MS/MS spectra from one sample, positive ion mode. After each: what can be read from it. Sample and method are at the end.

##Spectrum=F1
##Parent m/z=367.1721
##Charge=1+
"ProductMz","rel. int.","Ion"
"89.0386","19",""
"117.0335","29",""
"135.0439","71","C8H7O2+"
"145.0282","82","C9H5O2+"
"146.0594","33",""
"159.0916","34",""
"163.0388","1000","C9H7O3+"
"188.0703","196",""
"195.1376","11",""
"205.0970","51",""
"307.2071","23",""
"349.1588","10",""
"367.1710","469","precursor"
Call: C17H28NaO7+; most likely C17H28O7 as [M+Na]+. No structure assigned. Another ion of the same compound would help confirm this. RT = 191 s

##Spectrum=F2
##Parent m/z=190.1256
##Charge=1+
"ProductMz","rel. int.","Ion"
"78.0009","102","CH4NOS+"
"86.0964","48","C5H12N+"
"116.0526","6",""
"134.0632","273","C5H12NOS+ (C4H8 lost)"
"148.0786","29","C6H14NOS+ (C3H6 lost)"
"190.1256","1000","precursor"
Call: C9H20NOS+; most likely C9H19NOS as [M+H]+. No structure assigned. RT = 193 s

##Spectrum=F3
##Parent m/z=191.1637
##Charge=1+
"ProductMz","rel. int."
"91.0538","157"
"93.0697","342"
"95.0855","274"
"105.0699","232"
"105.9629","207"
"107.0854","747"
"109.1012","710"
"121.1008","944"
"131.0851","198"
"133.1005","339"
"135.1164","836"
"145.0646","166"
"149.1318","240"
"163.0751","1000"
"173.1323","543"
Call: Unassigned. RT = 196 s

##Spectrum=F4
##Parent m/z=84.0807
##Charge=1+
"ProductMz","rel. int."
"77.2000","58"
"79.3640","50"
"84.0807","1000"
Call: The ion is C5H10N+. Possibly formed in the source. RT = 196 s

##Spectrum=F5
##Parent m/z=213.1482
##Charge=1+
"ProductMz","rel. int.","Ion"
"81.0699","481","C6H9+"
"91.0541","294","C7H7+"
"93.0697","482","C7H9+"
"95.0489","222","C6H7O+"
"95.0854","320","C7H11+"
"97.0648","440","C6H9O+"
"107.0854","280","C8H11+"
"111.0803","376","C7H11O+"
"119.0854","997","C9H11+ (C3H10O3 lost)"
"121.1010","196","C9H13+ (C3H8O3 lost)"
"133.1009","352","C10H13+ (C2H8O3 lost)"
"135.1165","980","C10H15+ (C2H6O3 lost)"
"137.0959","389","C9H13O+ (C3H8O2 lost)"
"149.1324","519","C11H17+ (CH2O2 + H2O lost)"
"159.1166","615","C12H15+ (3 H2O lost)"
"177.1271","1000","C12H17O+ (2 H2O lost)"
"186.0740","153",""
"195.1377","970","C12H19O2+ (H2O lost)"
Call: C12H21O3+; most likely C12H20O3 as [M+H]+. No structure assigned. RT = 196 s

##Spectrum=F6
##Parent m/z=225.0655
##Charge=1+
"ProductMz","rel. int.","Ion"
"179.0599","114","C12H7N2+ (CH2O2 lost)"
"197.0704","23","C12H9N2O+ (CO lost)"
"207.0548","228","C13H7N2O+ (H2O lost)"
"225.0654","1000","precursor"
Call: [M+H]+ of C13H8N2O2, probably phenazine-1-carboxylic acid, O=C(O)c1cccc2nc3ccccc3nc12. Likely class: Diazanaphthalenes. RT = 198 s.
Candidates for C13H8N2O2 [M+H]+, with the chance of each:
- phenazine-1-carboxylic acid, O=C(O)c1cccc2nc3ccccc3nc12 0.90
- other 0.10

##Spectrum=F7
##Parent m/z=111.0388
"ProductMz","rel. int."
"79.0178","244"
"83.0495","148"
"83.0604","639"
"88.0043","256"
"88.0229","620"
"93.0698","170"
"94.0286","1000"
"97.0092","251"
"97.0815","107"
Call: Not annotated. RT = 200 s

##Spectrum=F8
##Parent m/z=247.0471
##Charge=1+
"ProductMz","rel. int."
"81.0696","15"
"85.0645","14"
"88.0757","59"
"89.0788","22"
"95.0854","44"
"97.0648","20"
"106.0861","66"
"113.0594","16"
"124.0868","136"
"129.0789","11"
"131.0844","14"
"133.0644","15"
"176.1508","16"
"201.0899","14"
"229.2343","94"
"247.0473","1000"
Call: The ion is C13H8N2NaO2+. Another ion of the same compound would help confirm this. RT = 201 s

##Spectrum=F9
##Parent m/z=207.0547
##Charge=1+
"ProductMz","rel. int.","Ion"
"170.0593","10",""
"179.0601","1000","C12H7N2+ (CO lost)"
"197.0705","326",""
"207.0548","104","precursor"
Call: [M+H-H2O]+ of C13H8N2O2, probably phenazine-1-carboxylic acid, O=C(O)c1cccc2nc3ccccc3nc12. RT = 201 s.
Candidates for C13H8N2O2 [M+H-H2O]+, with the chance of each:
- phenazine-1-carboxylic acid, O=C(O)c1cccc2nc3ccccc3nc12 0.80
- other 0.20

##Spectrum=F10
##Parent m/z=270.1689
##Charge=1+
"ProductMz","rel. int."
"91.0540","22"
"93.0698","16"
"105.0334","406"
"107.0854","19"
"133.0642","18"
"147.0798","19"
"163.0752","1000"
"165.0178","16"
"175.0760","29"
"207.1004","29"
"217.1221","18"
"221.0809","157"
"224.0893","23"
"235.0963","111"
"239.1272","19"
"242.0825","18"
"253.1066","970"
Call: Best ion formula, uncertain: C14H24NO4+. A better scan would help confirm this. Much of the strong signal is not assigned to this ion. RT = 203 s

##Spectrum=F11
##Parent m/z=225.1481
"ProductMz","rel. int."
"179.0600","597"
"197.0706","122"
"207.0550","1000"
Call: The ion is C13H21O3+. A better scan would help confirm this. RT = 205 s

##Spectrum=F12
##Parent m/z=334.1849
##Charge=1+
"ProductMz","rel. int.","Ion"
"81.0700","112","C6H9+"
"83.0493","112","C5H7O+"
"93.0701","33",""
"95.0856","120","C7H11+"
"109.0650","130","C7H9O+"
"109.1011","34",""
"113.0596","1000","C6H9O2+"
"123.1166","39",""
"141.0908","59","C8H13O2+"
"165.1270","49","C11H17O+"
"169.0863","50","C9H13O3+"
"207.1383","41","C13H19O2+"
"225.1486","127","C13H21O3+"
"280.2350","105",""
"298.2477","32",""
"299.1859","34",""
"316.2636","51",""
"319.0849","29",""
Call: C15H28NO7+; most likely C15H24O7 as [M+NH4]+. No structure assigned. A better scan would help confirm this. RT = 206 s.
Candidates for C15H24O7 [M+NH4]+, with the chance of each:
- C=CC(=O)OCCOCCOCCOCCOC(=O)C(=C)C 0.12
- other 0.88

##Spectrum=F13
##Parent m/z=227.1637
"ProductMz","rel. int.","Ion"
"81.0700","412","C6H9+"
"90.9766","1000",""
"93.0699","357","C7H9+"
"95.0856","334","C7H11+"
"97.0648","195","C6H9O+"
"107.0855","452","C8H11+"
"109.1011","503","C8H13+"
"121.1011","246","C9H13+"
"133.1010","323","C10H13+ (C3H10O3 lost)"
"143.0699","369","C7H11O3+ (C6H12 lost)"
"149.1324","565","C11H17+ (C2H6O3 lost)"
"151.1112","234","C10H15O+ (C3H8O2 lost)"
"153.0545","761",""
"153.0909","192","C9H13O2+ (C4H10O lost)"
"173.1322","276","C13H17+ (3 H2O lost)"
"191.1429","346","C13H19O+ (2 H2O lost)"
"209.0625","274",""
"209.1535","530","C13H21O2+ (H2O lost)"
Call: C13H23O3+; most likely C13H22O3 as [M+H]+. No structure assigned. RT = 207 s

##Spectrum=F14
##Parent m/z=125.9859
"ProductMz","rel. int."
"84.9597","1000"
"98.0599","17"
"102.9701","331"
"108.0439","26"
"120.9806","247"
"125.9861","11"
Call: Reads as calcium adduct ion (CaC3H4NO2+). RT = 208 s

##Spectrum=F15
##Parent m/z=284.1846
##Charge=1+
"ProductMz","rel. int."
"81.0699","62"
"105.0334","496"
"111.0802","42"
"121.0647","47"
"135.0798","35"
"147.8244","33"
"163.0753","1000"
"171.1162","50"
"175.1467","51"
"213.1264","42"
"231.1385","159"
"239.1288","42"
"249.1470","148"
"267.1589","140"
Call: Best ion formula, uncertain: C15H26NO4+. RT = 209 s

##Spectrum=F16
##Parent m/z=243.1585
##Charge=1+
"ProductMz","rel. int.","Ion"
"81.0699","472","C6H9+"
"83.0856","219","C6H11+"
"95.0855","767","C7H11+"
"97.0648","147","C6H9O+"
"105.0699","185","C8H9+"
"109.1015","264","C8H13+"
"119.0853","263","C9H11+"
"123.0801","204","C8H11O+"
"133.1009","402","C10H13+"
"135.1169","166","C10H15+"
"137.1325","264","C10H17+"
"161.1324","849","C12H17+ (CH6O4 lost)"
"171.1170","212","C13H15+ (H8O4 lost)"
"179.1428","390","C12H19O+ (CH2O2 + H2O lost)"
"189.1277","408","C13H17O+ (3 H2O lost)"
"189.1638","192",""
"207.1747","147",""
"243.1587","1000","precursor"
Call: A weak lead: FA 13:2;O2, C13H22O4, [M+H]+. RT = 214 s

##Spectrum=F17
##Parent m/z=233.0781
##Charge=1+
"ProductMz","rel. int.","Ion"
"83.0491","324","C5H7O+"
"105.0697","48","C8H9+"
"107.0851","41","C8H11+"
"121.1006","29",""
"123.0798","26",""
"133.0646","1000","C9H9O+"
"145.1007","25",""
"159.1175","25",""
"165.9344","22",""
"215.1422","21",""
"233.0784","602","precursor"
Call: Best ion formula, uncertain: C11H14NaO4+. The call may need more than this one scan. RT = 217 s

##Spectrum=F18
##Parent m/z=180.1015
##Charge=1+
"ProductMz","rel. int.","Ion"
"108.0805","26",""
"116.0014","11",""
"120.0441","52","C7H6NO+ (C3H8O lost)"
"134.0606","9",""
"137.0470","262","C7H7NO2+•"
"152.0704","791","C8H10NO2+ (C2H4 lost)"
"165.0782","240","C9H11NO2+•"
"180.1016","1000","precursor"
Call: Tentatively ethyl 4-(methylamino)benzoate, CCOC(=O)c1ccc(NC)cc1 (C10H13NO2, [M+H]+). Likely class: Benzene and substituted derivatives. RT = 220 s.
Candidates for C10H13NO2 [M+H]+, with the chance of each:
- ethyl 4-(methylamino)benzoate, CCOC(=O)c1ccc(NC)cc1 0.54
- other 0.46

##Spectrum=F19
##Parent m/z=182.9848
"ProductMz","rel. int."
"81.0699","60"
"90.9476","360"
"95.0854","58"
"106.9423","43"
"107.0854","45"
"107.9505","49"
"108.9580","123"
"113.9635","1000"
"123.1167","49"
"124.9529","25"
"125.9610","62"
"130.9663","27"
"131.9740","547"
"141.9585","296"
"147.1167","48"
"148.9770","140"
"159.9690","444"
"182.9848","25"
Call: Reads as inorganic or metal-containing ion. RT = 220 s

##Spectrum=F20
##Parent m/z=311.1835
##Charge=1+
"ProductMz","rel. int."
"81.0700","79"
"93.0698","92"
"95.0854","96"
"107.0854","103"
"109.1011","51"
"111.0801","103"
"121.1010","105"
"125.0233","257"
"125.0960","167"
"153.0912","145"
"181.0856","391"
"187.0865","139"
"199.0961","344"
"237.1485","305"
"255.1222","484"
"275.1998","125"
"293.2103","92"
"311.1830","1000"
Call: Mass differences fit C4H8 to 255.1222. Small ions: 153.0912 C9H13O2+, 125.0960 C8H13O+, 125.0233 C6H5O3+, 121.1010 C9H13+, 111.0801 C7H11O+, 109.1011 C8H13+, 107.0854 C8H11+, 95.0854 C7H11+, 93.0698 C7H9+, 81.0700 C6H9+. Ranked ion formulas (unconfirmed): C17H27O5+ (86% of fragment height). RT = 220 s

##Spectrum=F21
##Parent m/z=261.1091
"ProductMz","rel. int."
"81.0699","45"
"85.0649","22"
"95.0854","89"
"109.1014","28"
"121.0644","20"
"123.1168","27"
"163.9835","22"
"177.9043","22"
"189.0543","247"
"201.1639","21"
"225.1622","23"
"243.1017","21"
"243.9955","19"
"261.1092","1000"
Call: Best ion formula, uncertain: C13H18NaO4+. RT = 222 s

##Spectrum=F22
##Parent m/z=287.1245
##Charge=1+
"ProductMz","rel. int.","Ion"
"81.0700","247","C6H9+"
"83.0854","59","C6H11+"
"85.0646","95","C5H9O+"
"93.0697","64","C7H9+"
"95.0852","282","C7H11+"
"107.0854","60","C8H11+"
"108.0445","54",""
"109.1011","102","C8H13+"
"121.1012","97","C9H13+"
"123.1169","75","C9H15+"
"135.1165","65","C10H15+"
"156.0109","48",""
"205.0485","170",""
"234.1566","260",""
"251.1996","80",""
"252.1691","56",""
"287.1243","1000","precursor"
Call: Best ion formula, uncertain: C15H20NaO4+. RT = 223 s

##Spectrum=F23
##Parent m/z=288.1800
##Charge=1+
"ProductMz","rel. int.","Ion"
"81.0700","148","C6H9+"
"95.0855","140","C7H11+"
"97.0647","157","C6H9O+"
"99.0803","834","C6H11O+"
"109.0646","143","C7H9O+"
"109.1008","62","C8H13+"
"117.0907","431","C6H13O2+"
"121.1008","53","C9H13+"
"127.0754","77","C7H11O2+"
"155.0703","335","C8H11O3+"
"159.0204","1000",""
"163.1490","44",""
"215.0831","714",""
"235.1322","44","C14H19O3+ (2 H2O + NH3 lost)"
"235.2058","52",""
"253.1431","816","C14H21O4+ (H2O + NH3 lost)"
"253.1787","141",""
"270.1844","331",""
Call: C14H26NO5+; most likely C14H22O5 as [M+NH4]+. No structure assigned. A better scan would help confirm this. RT = 224 s

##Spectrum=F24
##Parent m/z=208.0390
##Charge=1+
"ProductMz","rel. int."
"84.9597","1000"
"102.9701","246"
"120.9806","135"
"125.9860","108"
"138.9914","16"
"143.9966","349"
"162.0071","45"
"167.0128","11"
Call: Reads as calcium adduct ion (CaC7H10N3O2+). RT = 224 s

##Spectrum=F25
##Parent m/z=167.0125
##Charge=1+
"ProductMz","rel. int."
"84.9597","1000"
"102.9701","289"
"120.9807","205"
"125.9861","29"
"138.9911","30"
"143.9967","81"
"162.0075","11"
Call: Reads as inorganic or metal-containing ion. RT = 224 s

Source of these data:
Organism or sample type: Homo sapiens
Mass spectrometer: Q Exactive
Extract: methanol-water (1:1)
Material: tooth powder
Method: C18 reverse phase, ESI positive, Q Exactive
Clinical group: no disease reported
Data set: phase2 1000 teeth
